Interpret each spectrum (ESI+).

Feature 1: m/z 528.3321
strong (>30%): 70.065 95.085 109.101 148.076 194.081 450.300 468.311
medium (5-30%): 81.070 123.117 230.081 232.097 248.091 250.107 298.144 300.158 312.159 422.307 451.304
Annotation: Mass differences fit C2H4O2 to 468.311. C31H46NO6+; most likely C31H45NO6 as [M+H]+. No structure assigned. Observed at 4.5 min.

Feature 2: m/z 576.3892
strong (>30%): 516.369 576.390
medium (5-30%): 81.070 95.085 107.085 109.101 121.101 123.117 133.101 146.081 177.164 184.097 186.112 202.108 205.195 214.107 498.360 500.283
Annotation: Mass differences fit C2H4O2 to 516.369. Best ion formula, uncertain: C33H54NO7+. Observed at 4.6 min.

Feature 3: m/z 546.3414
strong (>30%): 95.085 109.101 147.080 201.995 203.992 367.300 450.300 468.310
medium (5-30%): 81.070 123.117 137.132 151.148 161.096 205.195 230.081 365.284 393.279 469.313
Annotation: C31H48NO7+; most likely C31H47NO7 as [M+H]+. No structure assigned. Observed at 4.7 min.

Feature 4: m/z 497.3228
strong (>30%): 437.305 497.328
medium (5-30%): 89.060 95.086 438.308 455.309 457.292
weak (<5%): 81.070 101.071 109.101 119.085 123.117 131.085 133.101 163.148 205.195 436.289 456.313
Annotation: Fragments with one fitting formula: 109.101 C8H13+, 101.071 C4H9N2O+, 95.086 C7H11+, 89.060 C4H9O2+, 81.070 C6H9+. Often a marker: 89.060 (polyethylene glycol unit); isomers are possible. Observed at 4.8 min.

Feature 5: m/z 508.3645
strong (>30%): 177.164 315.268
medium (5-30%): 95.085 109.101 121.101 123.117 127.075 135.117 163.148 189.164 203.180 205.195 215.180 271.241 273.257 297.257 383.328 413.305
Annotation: Fragments with one fitting formula: 163.148 C12H19+, 127.075 C7H11O2+, 121.101 C9H13+, 109.101 C8H13+, 95.085 C7H11+. Ranked ion formulas (unconfirmed): C29H50NO6+ 0.28. Observed at 4.9 min.

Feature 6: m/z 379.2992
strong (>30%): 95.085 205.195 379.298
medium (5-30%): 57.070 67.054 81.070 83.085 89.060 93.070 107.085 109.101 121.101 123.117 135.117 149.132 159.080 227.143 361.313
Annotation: Best ion formula, uncertain: C27H39O+. May be an in-source fragment. Observed at 5.0 min.

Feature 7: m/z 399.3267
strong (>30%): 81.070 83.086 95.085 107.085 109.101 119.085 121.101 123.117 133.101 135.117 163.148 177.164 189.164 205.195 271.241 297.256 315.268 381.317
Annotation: Mass differences fit H2O to 381.317. Best ion formula, uncertain: C27H43O2+. Observed at 5.0 min.

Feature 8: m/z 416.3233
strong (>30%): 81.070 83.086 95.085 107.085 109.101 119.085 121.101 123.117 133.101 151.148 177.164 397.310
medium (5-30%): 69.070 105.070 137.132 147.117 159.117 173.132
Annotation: Best ion formula, uncertain: C27H43O3+. What was isolated is the M+1 isotope of that ion. Observed at 5.1 min.

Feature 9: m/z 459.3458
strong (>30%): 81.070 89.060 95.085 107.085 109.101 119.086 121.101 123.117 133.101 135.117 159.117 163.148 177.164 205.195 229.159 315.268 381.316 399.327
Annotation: Mass differences fit C2H4O2 to 399.327. C29H47O4+; most likely C29H46O4 as [M+H]+. No structure assigned. Likely class: Prenol lipids. Observed at 5.2 min.

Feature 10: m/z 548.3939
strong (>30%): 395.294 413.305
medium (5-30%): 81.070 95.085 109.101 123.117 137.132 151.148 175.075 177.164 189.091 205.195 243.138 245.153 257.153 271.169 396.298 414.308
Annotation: Tentatively Phyllactone A, CCC(O)CC(=O)OC1CC2C3(C)CCCC(C)(CC)C3CCC2(C)C2CC(O)C3=C(C(=O)OC3C)C12C or a related isomer (C32H50O6, [M+NH4]+). Observed at 5.3 min.
Possible structures for C32H50O6 [M+NH4]+ (probability): Phyllactone A, CCC(O)CC(=O)OC1CC2C3(C)CCCC(C)(CC)C3CCC2(C)C2CC(O)C3=C(C(=O)OC3C)C12C, p=0.10; other, p=0.90

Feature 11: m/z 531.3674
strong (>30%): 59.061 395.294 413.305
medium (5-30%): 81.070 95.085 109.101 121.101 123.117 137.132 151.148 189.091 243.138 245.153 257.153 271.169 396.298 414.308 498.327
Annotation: Tentatively Phyllactone A, CCC(O)CC(=O)OC1CC2C3(C)CCCC(C)(CC)C3CCC2(C)C2CC(O)C3=C(C(=O)OC3C)C12C or a related isomer (C32H50O6, [M+H]+). Observed at 5.3 min.
Possible structures for C32H50O6 [M+H]+ (probability): Phyllactone A, CCC(O)CC(=O)OC1CC2C3(C)CCCC(C)(CC)C3CCC2(C)C2CC(O)C3=C(C(=O)OC3C)C12C, p=0.18; other, p=0.82

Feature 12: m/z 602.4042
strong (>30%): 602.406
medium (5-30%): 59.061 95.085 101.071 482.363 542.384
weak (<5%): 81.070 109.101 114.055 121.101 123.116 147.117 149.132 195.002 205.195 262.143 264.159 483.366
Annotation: Mass differences fit C2H4O2 to 542.384. C35H56NO7+; most likely C35H55NO7 as [M+H]+. No structure assigned. Observed at 5.4 min.

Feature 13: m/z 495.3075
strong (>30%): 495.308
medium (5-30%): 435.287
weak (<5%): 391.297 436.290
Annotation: Mass differences fit C2H4O2 to 435.287. Best ion formula, uncertain: C29H44NaO5+. Observed at 5.4 min.

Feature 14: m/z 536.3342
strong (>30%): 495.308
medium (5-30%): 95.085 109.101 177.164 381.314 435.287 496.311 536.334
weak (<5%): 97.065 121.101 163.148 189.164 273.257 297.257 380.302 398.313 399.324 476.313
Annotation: Best ion formula, uncertain: C31H47NNaO5+. This ion alone may not settle the call. Observed at 5.5 min.

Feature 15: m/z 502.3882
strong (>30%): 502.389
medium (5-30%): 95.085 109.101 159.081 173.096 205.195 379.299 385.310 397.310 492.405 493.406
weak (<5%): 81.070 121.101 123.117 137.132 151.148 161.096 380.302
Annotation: C31H52NO4+; most likely C31H48O4 as [M+NH4]+. No structure assigned. Observed at 5.5 min.

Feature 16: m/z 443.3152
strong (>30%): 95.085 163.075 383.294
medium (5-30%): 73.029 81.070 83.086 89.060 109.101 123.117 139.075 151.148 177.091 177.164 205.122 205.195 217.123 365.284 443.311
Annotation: Mass differences fit C2H4O2 to 383.294. C28H43O4+; most likely C28H42O4 as [M+H]+. No structure assigned. Observed at 5.6 min.

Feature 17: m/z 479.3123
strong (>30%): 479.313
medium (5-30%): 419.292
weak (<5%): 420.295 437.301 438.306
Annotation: Mass differences fit C2H4O2 to 419.292. C29H44NaO4+; most likely C29H44O4 as [M+Na]+. No structure assigned. Likely class: Steroids and steroid derivatives. Observed at 5.6 min.
Possible structures for C29H44O4 [M+Na]+ (probability): CC(=O)OC1CCC2(C)C(=CCC3C2CCC2(C)C3CC(=O)C2C(C)C(=O)CCC(C)C)C1, p=0.05; Diosgenin acetate, CC(=O)OC1CCC2(C)C(=CCC3C2CCC2(C)C3CC3OC4(CCC(C)CO4)C(C)C32)C1, p=0.04; CC(=O)OC1CC2C(CCC3=CC(=O)CCC32C)C2CCC(C(C)CCC(=O)C(C)C)C12C, p=0.03; other, p=0.88

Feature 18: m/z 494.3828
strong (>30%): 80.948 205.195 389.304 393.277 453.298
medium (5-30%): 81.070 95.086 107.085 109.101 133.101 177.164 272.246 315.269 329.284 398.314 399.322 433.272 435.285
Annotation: Best ion formula, uncertain: C29H52NO5+. Observed at 5.6 min.

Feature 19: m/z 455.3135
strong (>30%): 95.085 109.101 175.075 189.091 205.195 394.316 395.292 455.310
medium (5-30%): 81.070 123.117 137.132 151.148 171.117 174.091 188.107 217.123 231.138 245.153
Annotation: Mass differences fit C2H4O2 to 395.292. Fragments with one fitting formula: 151.148 C11H19+, 123.117 C9H15+, 109.101 C8H13+, 95.085 C7H11+, 81.070 C6H9+. Observed at 5.6 min.

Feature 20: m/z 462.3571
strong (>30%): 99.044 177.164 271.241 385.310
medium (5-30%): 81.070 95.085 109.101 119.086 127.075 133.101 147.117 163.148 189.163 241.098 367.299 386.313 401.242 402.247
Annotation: C28H48NO4+; most likely C28H44O4 as [M+NH4]+. No structure assigned. Observed at 5.6 min.

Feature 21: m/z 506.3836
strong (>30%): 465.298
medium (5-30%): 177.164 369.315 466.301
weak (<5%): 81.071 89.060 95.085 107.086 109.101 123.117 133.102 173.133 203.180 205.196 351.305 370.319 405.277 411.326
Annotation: Best ion formula, uncertain: C30H52NO5+. Much of the strong signal is not assigned to this ion. Observed at 5.7 min.

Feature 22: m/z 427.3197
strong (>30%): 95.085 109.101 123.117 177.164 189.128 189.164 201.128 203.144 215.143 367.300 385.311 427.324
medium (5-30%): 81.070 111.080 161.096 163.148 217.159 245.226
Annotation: Mass differences fit C2H2O to 385.311, C2H4O2 to 367.300. Fragments with one fitting formula: 163.148 C12H19+, 123.117 C9H15+, 109.101 C8H13+, 95.085 C7H11+, 81.070 C6H9+. Ranked ion formulas (unconfirmed): C28H43O3+ 0.89. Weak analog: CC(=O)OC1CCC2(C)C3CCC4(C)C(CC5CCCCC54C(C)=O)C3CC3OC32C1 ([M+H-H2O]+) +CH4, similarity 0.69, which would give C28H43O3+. Observed at 5.7 min.

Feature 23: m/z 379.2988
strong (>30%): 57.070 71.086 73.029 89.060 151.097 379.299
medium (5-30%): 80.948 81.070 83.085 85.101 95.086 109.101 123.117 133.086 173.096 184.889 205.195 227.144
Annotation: The ion is C27H39O+. May be an in-source fragment. Observed at 5.7 min.

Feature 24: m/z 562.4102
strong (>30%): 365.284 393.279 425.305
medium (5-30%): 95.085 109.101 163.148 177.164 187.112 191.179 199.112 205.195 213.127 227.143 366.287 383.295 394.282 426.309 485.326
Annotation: C33H56NO6+; most likely C33H52O6 as [M+NH4]+. No structure assigned. Much of the strong signal is not assigned to this ion. Observed at 5.7 min.

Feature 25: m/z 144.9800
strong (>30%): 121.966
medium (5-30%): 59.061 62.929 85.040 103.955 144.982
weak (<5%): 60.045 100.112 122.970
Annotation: Reads as inorganic or metal-containing ion. A better scan would help confirm this. Observed at 5.7 min.

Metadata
Source given for the study: environmental samples
Instrument: Q Exactive
Preparation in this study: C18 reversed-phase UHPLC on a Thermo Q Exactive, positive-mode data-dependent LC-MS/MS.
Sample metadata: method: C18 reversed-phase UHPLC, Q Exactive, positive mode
Project: EMP 500 Metabolomics
